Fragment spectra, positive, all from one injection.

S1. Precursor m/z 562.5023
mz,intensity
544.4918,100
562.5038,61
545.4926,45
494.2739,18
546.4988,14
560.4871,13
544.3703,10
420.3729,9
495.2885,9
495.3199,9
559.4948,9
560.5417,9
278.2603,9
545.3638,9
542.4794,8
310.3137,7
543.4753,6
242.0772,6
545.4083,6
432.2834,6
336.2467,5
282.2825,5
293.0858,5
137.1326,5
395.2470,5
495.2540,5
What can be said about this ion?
Precursor loses H2O to 544.4918. Ranked ion formulas (unconfirmed): C39H64NO+ 0.28. RT 644 s.

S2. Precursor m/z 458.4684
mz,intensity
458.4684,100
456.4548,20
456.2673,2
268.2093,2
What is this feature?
Tentative composition C32H60N+. A better scan would help confirm this. RT 649 s.

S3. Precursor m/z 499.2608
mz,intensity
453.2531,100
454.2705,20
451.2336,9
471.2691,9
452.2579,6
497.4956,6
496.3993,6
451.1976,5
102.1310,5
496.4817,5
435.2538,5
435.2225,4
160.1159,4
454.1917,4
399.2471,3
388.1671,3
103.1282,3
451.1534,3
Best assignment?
Precursor loses CH2O2 to 453.2531. Ranked ion formulas (unconfirmed): C24H39N2O9+ 0.14. RT 678 s.

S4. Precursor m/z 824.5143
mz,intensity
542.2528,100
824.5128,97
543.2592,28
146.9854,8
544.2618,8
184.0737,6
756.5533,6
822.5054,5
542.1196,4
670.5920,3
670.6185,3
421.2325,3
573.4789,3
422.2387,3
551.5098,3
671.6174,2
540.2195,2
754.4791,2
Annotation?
Tentative composition C46H76NNaO8P+. This ion alone may not settle the call. Much of the strong signal is not assigned to this ion. RT 689 s.

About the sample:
Source given for the study: animalia
MS platform: maXis
Preparation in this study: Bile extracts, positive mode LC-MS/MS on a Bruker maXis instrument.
Method: positive mode LC-MS/MS, maXis
Material: bile
Data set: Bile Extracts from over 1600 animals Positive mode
